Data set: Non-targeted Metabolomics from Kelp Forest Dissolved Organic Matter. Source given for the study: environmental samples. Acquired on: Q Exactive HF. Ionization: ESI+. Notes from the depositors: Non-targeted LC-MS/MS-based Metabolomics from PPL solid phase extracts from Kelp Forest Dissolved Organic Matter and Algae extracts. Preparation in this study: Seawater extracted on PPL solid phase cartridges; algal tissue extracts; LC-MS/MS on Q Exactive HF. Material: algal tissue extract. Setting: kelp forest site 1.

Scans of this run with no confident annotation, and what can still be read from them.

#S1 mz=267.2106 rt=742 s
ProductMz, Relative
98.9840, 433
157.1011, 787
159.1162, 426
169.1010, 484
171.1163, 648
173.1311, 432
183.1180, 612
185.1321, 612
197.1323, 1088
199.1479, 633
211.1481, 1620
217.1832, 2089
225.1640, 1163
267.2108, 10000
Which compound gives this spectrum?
Tentative composition C20H27+. Estimated probability 0.74.
Annotated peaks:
  267.2108: precursor
  225.1640: C17H21+ (loss of C3H6)
  211.1481: C16H19+ (loss of C4H8)
  199.1479: C15H19+ (loss of C5H8)
  197.1323: C15H17+ (loss of C5H10)
  185.1321: C14H17+ (loss of C6H10)
  183.1180: C14H15+ (loss of C6H12)
  169.1010: C13H13+ (loss of C7H14)
  157.1011: C12H13+

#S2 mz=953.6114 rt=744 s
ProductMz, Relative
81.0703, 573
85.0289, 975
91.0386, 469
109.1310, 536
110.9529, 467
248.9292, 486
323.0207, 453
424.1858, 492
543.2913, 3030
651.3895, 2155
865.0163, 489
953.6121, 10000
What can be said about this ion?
Small ions: 85.0289 C4H5O2+, 81.0703 C6H9+.

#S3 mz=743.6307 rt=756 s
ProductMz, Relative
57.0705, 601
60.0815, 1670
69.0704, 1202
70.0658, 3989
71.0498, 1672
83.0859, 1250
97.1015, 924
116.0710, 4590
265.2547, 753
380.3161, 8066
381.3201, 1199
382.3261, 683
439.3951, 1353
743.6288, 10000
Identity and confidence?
Formula candidates: C46H83N2O5+ (score 0.25, explains 84%). Small ions: 116.0710 C5H10NO2+, 97.1015 C7H13+, 83.0859 C6H11+, 71.0498 C4H7O+, 70.0658 C4H8N+, 69.0704 C5H9+, 60.0815 C3H10N+, 57.0705 C4H9+.

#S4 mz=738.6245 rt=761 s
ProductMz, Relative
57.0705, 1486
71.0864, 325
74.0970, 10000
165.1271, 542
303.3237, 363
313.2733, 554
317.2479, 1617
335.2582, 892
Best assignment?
Small ions: 74.0970 C4H12N+, 57.0705 C4H9+.

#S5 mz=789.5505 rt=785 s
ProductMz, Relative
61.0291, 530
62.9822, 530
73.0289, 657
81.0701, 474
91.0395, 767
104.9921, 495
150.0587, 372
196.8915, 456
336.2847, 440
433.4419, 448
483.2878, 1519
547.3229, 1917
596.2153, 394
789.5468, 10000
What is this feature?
Small ions: 91.0395 C3H7O3+, 81.0701 C6H9+, 73.0289 C3H5O2+.

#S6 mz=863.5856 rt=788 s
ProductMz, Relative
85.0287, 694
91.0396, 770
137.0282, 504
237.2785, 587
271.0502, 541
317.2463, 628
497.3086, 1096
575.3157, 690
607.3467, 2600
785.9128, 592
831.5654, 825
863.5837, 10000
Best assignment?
Small ions: 91.0396 C3H7O3+, 85.0287 C4H5O2+.

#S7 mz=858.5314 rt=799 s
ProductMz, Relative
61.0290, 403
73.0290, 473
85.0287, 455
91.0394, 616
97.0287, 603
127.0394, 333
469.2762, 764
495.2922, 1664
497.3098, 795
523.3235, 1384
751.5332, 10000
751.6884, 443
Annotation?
Small ions: 97.0287 C5H5O2+, 91.0394 C3H7O3+.

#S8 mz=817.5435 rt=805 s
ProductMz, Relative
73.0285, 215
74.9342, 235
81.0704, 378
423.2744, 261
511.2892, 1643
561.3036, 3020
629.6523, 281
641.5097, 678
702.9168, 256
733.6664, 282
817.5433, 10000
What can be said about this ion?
Small ions: 81.0704 C6H9+, 73.0285 C3H5O2+.

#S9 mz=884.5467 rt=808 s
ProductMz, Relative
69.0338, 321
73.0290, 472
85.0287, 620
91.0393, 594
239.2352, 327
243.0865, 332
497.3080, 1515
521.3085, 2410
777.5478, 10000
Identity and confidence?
Small ions: 91.0393 C3H7O3+, 85.0287 C4H5O2+.

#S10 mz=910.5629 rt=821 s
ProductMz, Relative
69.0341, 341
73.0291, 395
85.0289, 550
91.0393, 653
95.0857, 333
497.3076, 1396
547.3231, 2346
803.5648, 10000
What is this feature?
Small ions: 91.0393 C3H7O3+, 85.0289 C4H5O2+.

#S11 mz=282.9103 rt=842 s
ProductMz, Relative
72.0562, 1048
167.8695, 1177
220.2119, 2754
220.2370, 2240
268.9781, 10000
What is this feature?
Likely inorganic or metal-containing ion. This scan alone may not settle the call. Estimated probability 0.78.

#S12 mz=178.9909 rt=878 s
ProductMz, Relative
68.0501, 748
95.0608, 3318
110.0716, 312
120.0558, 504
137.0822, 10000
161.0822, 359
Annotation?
Not annotated.

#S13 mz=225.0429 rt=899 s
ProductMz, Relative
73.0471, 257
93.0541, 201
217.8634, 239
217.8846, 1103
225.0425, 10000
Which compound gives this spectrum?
Likely inorganic or metal-containing ion. Estimated probability 0.65.
